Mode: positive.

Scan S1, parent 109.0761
92.0451 9
93.0455 21 C5H5N2+ loss of CH4
109.0767 100 C6H9N2+ precursor
ID: Likely formula C6H8N2 ([M+H]+, ion C6H9N2+). Retention time: 558 s.
Ranked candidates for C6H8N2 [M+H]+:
O-Phenylenediamine, Nc1ccccc1N, p=18%
1,3-Benzenediamine, Nc1cccc(N)c1, p=5%
2-amino-4-methylpyridine, Cc1ccnc(N)c1, p=4%
2-methylpyridin-4-amine, Cc1cc(N)ccn1, p=3%
none of these, p=70%

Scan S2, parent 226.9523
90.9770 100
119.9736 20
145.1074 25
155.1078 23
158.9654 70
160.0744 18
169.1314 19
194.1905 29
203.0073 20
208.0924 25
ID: Reads as inorganic or metal-containing ion. This scan alone may not settle the call. Retention time: 562 s.

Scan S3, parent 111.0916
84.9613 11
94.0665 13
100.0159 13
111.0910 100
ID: Best ion formula, uncertain: C6H11N2+. Retention time: 568 s.

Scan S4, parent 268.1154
87.0421 10
101.0604 8 C5H9O2+
124.0781 6
155.0457 7
160.0843 8
172.0965 55 C8H14NO3+ loss of C3H5NaO2
173.1001 7
186.1122 88 C9H16NO3+ loss of C2H3NaO2
194.0794 11 C8H13NNaO3+ loss of C3H6O2
268.1165 100 C11H19NNaO5+ precursor
ID: Likely formula C11H19NO5 ([M+Na]+, ion C11H19NNaO5+). This scan alone may not settle the call. Retention time: 576 s.
Ranked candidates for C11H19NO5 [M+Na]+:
CCC(=O)OCCN(CCOC(C)=O)C(C)=O (in silico), p=9%
2-[formyl(2-propanoyloxyethyl)amino]ethyl propanoate, CCC(=O)OCCN(C=O)CCOC(=O)CC, p=8%
none of these, p=83%

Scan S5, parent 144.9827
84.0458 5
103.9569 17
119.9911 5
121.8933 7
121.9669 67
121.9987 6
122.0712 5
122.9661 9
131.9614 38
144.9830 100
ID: Reads as inorganic or metal-containing ion. Retention time: 578 s.

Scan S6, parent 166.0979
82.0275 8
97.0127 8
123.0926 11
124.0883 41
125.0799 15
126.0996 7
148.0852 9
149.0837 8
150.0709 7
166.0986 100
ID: Best ion formula, uncertain: C8H12N3O+. This scan alone may not settle the call. Retention time: 579 s.

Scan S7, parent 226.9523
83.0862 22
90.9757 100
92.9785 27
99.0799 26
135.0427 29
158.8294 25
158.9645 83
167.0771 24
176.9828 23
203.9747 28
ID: Probably not a sample metabolite as such: salt cluster ion, C3HO4F3Na3+. This scan alone may not settle the call. Retention time: 587 s.

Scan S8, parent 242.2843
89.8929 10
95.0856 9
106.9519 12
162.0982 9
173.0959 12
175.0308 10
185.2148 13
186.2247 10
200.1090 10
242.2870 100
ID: Best ion formula, uncertain: C16H36N+. Retention time: 589 s.

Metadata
Organism: Homo sapiens
Acquired on: maXis (Bruker Daltonics maXis series)
Preparation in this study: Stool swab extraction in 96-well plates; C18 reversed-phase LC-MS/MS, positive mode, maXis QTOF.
Material: human stool
Project: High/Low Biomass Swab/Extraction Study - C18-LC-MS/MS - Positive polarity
Keywords: HighBiomass, LowBiomass
